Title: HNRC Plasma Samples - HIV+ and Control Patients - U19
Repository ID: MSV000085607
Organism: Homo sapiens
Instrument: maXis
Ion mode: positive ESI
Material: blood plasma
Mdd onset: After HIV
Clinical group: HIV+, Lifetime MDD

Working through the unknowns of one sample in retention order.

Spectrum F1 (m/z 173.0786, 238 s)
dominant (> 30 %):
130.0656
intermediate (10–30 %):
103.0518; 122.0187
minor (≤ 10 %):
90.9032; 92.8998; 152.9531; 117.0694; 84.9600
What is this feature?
Not annotated.

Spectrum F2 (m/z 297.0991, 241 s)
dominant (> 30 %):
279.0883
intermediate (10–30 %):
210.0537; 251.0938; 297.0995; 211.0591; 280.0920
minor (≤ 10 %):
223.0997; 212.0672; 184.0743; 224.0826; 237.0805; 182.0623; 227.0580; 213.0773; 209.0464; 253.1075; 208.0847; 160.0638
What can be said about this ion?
Tentatively 4-Carboxynevirapine, O=C1Nc2c(C(=O)O)ccnc2N(C2CC2)c2ncccc21 (C15H12N4O3, [M+H]+). Estimated probability 0.57.
Structure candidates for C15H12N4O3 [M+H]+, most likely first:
- 4-Carboxynevirapine, O=C1Nc2c(C(=O)O)ccnc2N(C2CC2)c2ncccc21, p=0.57
- none of these, p=0.43
Peak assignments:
- 210.0537: C11H6N4O+•
- 213.0773: C11H9N4O+
- 224.0826: C13H10N3O+
- 251.0938: C14H11N4O+
- 253.1075: C14H13N4O+
- 279.0883: C15H11N4O2+
- 297.0995: C15H13N4O3+ (precursor)

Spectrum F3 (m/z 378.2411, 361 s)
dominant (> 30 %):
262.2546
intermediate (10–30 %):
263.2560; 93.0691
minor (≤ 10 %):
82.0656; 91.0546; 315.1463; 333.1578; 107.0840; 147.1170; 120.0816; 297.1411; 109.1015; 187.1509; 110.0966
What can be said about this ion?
Ion formula C18H37NO5P+; adduct and structure open. This scan alone may not settle the call. Much of the strong signal is not assigned to this ion.
